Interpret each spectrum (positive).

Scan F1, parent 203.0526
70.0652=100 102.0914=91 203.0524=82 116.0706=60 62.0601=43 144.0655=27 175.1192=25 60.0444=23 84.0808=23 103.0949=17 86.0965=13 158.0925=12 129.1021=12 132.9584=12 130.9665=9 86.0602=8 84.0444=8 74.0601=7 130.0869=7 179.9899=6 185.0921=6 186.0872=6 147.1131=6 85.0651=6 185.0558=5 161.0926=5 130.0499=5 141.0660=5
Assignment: Small ions: 130.0499 C5H8NO3+, 84.0444 C4H6NO+, 60.0444 C2H6NO+. The spectrum may be mixed. Elutes at 0.8 min. Energy setting: 30.

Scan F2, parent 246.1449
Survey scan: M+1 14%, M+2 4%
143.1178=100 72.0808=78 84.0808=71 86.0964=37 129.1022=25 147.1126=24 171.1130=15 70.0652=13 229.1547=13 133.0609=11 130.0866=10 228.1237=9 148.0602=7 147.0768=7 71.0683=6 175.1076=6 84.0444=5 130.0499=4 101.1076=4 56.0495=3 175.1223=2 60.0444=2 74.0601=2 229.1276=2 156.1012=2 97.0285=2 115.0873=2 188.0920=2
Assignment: C10H20N3O4+; most likely C10H19N3O4 as [M+H]+. No structure assigned. This scan alone may not settle the call. Elutes at 0.8 min. Energy setting: 30.

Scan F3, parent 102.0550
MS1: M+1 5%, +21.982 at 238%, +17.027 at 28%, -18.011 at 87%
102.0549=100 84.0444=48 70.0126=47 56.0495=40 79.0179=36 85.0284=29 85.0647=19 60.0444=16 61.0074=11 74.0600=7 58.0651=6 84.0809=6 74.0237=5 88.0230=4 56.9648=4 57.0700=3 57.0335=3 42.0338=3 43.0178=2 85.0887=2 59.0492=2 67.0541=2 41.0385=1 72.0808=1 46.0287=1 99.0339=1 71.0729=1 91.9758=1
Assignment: C4H8NO2+; most likely C4H7NO2 as [M+H]+. No structure assigned. Elutes at 0.8 min. Energy setting: 30.
Chance of each structure: 5% 4-aminooxolan-2-one, NC1COC(=O)C1 as [M+H]+; 4% .gamma.-Amino-.beta.-hydroxybutyric acid, NCC(O)CC(=O)O as [M+H-H2O]+; 3% Acetoacetamide, CC(=O)CC(N)=O as [M+H]+; 88% other

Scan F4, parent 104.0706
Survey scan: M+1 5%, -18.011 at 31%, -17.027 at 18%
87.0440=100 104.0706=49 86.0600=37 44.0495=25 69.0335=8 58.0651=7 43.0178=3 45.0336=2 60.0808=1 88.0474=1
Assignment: Assigned ions: 87.0440 C4H7O2+, 86.0600 C4H8NO+, 44.0495 C2H6N+. [M+H]+ of C4H9NO2, probably gamma-Aminobutyric acid, NCCCC(=O)O. Elutes at 0.8 min. Energy setting: 30.
Chance of each structure for C4H9NO2 [M+H]+: 73% gamma-Aminobutyric acid, NCCCC(=O)O; 27% other

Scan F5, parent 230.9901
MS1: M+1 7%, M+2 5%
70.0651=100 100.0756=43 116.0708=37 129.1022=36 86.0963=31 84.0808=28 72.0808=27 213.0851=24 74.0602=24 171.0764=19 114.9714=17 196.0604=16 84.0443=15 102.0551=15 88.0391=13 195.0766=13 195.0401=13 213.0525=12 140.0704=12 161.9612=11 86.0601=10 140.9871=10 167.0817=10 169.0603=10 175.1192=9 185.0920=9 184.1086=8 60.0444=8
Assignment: Unassigned. Elutes at 0.8 min. Energy setting: 30.

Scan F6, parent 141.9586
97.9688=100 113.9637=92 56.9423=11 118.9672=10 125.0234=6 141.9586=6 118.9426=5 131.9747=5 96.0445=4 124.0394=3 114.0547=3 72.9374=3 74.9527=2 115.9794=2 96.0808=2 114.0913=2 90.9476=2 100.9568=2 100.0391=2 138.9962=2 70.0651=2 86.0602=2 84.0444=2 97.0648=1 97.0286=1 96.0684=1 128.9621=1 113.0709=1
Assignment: Likely inorganic or metal-containing ion. Elutes at 0.8 min. Energy setting: 30.

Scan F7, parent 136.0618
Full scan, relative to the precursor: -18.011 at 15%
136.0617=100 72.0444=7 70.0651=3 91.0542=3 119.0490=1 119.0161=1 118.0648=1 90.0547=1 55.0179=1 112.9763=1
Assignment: Composition C5H6N5+; not identified further. This scan alone may not settle the call. Elutes at 0.8 min. Energy setting: 30.

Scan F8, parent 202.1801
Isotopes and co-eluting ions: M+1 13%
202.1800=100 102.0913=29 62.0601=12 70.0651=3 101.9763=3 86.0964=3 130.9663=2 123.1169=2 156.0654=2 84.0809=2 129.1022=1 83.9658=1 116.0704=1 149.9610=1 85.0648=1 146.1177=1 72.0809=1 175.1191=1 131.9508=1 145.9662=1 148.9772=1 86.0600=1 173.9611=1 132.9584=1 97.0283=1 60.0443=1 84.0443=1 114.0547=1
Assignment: Assigned ions: 102.0913 C5H12NO+, 70.0651 C4H8N+, 62.0601 C2H8NO+. [M+H]+ of C11H23NO2, probably 4-Hydroxy-1-(2-hydroxyethyl)-2,2,6,6-tetramethylpiperidine, CC1(C)CC(O)CC(C)(C)N1CCO. Class: Piperidines. Elutes at 0.8 min. Energy setting: 30.
Chance of each structure for C11H23NO2 [M+H]+: 74% 4-Hydroxy-1-(2-hydroxyethyl)-2,2,6,6-tetramethylpiperidine, CC1(C)CC(O)CC(C)(C)N1CCO; 4% 1-(2-hydroxyethyl)-2,2,5,6-tetramethylpiperidin-4-ol, CC1C(O)CC(C)(C)N(CCO)C1C; 4% 1-(2-hydroxyethyl)-2,2,5,5-tetramethylpiperidin-4-ol, CC1(C)CN(CCO)C(C)(C)CC1O; 18% other

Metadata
Source: Lacticaseibacillus casei
Mass spectrometer: Thermo Orbitrap Exploris 120
Time: 2 hours
Medium: MRS
Genotype: evolved strain
Material: bacterial cells
Treatment: hydrogen peroxide oxidative stress
Method: positive ion mode, reversed phase
Dose: 1.5 mM
Title: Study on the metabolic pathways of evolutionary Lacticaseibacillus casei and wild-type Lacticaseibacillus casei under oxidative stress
